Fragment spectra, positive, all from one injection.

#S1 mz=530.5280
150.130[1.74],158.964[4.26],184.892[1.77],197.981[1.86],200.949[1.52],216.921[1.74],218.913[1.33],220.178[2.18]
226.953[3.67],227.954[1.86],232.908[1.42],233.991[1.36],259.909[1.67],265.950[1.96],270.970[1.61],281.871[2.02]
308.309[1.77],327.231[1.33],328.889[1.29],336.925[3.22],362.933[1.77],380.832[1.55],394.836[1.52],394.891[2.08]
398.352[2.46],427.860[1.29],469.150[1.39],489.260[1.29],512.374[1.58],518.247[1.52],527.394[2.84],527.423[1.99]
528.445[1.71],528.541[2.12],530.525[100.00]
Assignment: Tentative composition C34H69NNaO+. Another ion of the same compound would help confirm this. Retention 13.8 min.

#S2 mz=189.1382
117.069[6.72] C9H9+ loss of C3H8N2,122.092[6.22],134.095[49.95] C9H12N+ loss of C3H5N,135.098[15.94],136.100[4.91],146.099[6.22],148.112[6.52] C10H14N+ loss of C2H3N,149.118[59.28]
150.121[12.94],152.106[4.91],159.104[5.32],160.109[5.01],171.090[3.51],172.010[2.91],172.104[4.41],173.103[2.31]
174.114[4.01],175.139[6.42],189.137[100.00] C12H17N2+ precursor
Assignment: Composition C12H17N2+; not identified further. A better scan would help confirm this. (p = 0.97). Retention 14.2 min.

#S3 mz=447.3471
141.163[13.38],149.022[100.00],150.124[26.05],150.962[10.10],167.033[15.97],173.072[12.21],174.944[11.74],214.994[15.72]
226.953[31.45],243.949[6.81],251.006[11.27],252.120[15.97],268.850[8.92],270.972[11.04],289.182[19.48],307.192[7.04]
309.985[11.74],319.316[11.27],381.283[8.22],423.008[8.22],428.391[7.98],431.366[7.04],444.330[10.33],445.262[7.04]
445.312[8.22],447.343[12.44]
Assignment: Tentative composition C28H47O4+. Retention 13.9 min.

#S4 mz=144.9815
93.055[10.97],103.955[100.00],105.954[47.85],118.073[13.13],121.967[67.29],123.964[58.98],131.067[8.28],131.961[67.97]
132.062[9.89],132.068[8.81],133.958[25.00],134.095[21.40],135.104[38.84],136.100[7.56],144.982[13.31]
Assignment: Reads as inorganic or metal-containing ion. (p = 0.80). Retention 14.0 min.

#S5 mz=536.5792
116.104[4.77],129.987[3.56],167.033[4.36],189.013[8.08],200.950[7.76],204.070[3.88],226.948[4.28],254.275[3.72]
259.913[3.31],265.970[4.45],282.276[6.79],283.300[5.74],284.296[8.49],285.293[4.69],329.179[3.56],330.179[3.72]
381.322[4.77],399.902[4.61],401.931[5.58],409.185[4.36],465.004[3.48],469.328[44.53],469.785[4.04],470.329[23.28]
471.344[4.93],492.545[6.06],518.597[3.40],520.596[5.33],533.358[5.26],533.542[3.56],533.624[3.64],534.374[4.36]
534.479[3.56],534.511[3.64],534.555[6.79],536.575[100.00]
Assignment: Tentative composition C36H74NO+. A better scan would help confirm this. Retention 14.1 min.

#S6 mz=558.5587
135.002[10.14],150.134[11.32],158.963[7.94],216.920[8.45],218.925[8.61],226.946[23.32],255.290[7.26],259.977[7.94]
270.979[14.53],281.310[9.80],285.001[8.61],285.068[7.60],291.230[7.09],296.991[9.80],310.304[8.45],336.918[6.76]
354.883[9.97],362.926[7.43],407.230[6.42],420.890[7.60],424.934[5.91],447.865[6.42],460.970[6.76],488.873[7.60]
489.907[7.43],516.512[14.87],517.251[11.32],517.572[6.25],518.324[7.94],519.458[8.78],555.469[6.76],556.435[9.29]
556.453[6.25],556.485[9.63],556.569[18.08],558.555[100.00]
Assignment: Tentative composition C36H73NNaO+. Another ion of the same compound would help confirm this. Retention 14.2 min.

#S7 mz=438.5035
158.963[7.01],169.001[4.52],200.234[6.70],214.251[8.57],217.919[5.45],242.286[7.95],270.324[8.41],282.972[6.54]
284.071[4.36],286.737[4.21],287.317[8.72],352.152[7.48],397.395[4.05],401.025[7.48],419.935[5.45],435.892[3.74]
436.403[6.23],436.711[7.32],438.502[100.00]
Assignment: Tentative composition C30H64N+. A better scan would help confirm this. Retention 14.3 min.

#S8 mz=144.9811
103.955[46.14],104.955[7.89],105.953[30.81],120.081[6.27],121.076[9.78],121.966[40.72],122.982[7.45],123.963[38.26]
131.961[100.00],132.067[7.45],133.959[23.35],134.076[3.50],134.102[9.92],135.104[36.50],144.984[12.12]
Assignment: Reads as inorganic or metal-containing ion. (p = 0.80). Retention 13.7 min.

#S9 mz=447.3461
99.118[12.27] C7H15+,107.962[7.04],141.158[8.51],142.167[7.69],149.023[100.00] C8H5O3+,150.025[7.20],151.023[6.22],151.131[4.91]
158.965[8.35],167.033[22.09] C8H7O4+,168.032[11.13],185.881[5.08],226.956[6.22],242.931[6.71],243.957[10.64],289.182[6.05] C18H25O3+
307.192[17.68] C18H27O4+,311.006[9.33],311.122[7.20],313.024[5.89],315.006[5.89],321.200[5.56],381.085[7.53],381.283[9.82]
382.306[3.76],403.188[5.56],404.380[4.09],408.449[5.40],444.459[5.73],445.287[7.53],447.344[77.73] C28H47O4+ precursor
Assignment: Likely formula C28H46O4 ([M+H]+, ion C28H47O4+). Likely class: Benzene and substituted derivatives. (p = 0.73). Retention 14.1 min.

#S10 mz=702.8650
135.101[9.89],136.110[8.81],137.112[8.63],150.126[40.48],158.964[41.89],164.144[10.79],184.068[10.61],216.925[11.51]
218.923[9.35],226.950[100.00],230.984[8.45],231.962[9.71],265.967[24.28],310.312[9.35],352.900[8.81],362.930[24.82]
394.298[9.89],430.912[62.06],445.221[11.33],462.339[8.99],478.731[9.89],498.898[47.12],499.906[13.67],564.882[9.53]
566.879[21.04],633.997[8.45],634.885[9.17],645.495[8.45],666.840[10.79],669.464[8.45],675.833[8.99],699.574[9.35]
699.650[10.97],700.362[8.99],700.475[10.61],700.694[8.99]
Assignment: Neutral losses: 2 H2O to 666.840. Low-mass fragments fit 164.144 C11H18N+. No confident formula. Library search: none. Retention 14.5 min.

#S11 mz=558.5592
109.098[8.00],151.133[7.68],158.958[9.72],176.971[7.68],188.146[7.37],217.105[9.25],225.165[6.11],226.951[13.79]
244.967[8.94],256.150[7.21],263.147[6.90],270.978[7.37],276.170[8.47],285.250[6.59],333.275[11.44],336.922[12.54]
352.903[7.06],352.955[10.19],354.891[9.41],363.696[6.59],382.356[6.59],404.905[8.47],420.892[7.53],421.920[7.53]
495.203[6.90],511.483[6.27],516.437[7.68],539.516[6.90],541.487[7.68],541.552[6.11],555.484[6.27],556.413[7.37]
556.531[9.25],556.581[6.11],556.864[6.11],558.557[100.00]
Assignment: Tentative composition C36H73NNaO+. Another ion of the same compound would help confirm this. Retention 14.3 min.

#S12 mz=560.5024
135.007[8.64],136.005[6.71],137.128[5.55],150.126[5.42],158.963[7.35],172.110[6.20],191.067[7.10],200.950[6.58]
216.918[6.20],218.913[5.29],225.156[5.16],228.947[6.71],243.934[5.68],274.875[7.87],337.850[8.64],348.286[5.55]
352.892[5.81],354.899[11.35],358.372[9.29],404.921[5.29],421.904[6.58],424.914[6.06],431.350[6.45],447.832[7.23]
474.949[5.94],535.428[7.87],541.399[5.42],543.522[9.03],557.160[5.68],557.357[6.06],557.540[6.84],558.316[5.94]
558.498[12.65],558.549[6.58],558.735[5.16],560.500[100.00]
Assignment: Tentative composition C34H67NNaO3+. Another ion of the same compound would help confirm this. Retention 13.7 min.

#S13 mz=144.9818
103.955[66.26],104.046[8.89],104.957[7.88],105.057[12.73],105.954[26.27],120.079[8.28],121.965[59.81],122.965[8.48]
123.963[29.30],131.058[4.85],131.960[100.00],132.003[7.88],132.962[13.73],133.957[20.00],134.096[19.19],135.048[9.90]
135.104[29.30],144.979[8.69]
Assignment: Reads as inorganic or metal-containing ion. (p = 0.80). Retention 13.8 min.

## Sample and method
Sample origin: Streptococcus oralis
Mass spectrometer: maXis
Preparation in this study: Biofilm ethyl acetate extraction, then acetonitrile/methanol; UHPLC Kinetex C18 with maXis qTOF, positive ESI, m/z 100-2000, data-dependent MS/MS.
Material: biofilm extract
Project: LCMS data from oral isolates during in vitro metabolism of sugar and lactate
